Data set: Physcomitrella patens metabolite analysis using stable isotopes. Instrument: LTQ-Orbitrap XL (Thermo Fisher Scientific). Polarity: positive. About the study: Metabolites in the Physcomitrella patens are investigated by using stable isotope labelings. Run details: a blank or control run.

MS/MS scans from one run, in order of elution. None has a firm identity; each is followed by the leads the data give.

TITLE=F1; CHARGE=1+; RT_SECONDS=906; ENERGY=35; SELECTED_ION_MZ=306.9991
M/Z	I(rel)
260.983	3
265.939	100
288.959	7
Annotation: Reads as inorganic or metal-containing ion.

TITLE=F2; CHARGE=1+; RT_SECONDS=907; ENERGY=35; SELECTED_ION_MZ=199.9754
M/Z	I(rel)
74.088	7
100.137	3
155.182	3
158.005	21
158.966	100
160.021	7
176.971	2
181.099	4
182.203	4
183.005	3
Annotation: Reads as inorganic or metal-containing ion. This scan alone may not settle the call. The spectrum may be mixed.

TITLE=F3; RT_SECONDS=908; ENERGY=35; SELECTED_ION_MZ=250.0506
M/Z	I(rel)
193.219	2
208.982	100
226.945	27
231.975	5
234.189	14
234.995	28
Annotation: Reads as inorganic or metal-containing ion.

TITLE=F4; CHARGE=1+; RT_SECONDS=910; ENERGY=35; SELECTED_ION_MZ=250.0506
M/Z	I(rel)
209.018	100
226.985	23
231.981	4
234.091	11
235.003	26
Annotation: Reads as inorganic or metal-containing ion. This scan alone may not settle the call.

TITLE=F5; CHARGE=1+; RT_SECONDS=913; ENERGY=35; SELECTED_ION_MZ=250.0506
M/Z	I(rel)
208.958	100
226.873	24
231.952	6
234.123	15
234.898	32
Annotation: Reads as inorganic or metal-containing ion.

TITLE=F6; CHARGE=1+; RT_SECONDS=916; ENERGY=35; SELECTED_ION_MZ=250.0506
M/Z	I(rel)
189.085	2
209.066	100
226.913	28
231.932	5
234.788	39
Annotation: Reads as inorganic or metal-containing ion. This scan alone may not settle the call.

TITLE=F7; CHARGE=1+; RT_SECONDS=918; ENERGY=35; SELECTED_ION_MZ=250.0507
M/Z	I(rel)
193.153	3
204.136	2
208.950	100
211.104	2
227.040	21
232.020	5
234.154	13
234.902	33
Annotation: Reads as inorganic or metal-containing ion. This scan alone may not settle the call.

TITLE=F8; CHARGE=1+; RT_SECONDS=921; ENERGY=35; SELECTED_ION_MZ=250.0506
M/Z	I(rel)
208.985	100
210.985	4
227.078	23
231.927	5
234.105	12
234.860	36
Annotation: Reads as inorganic or metal-containing ion.
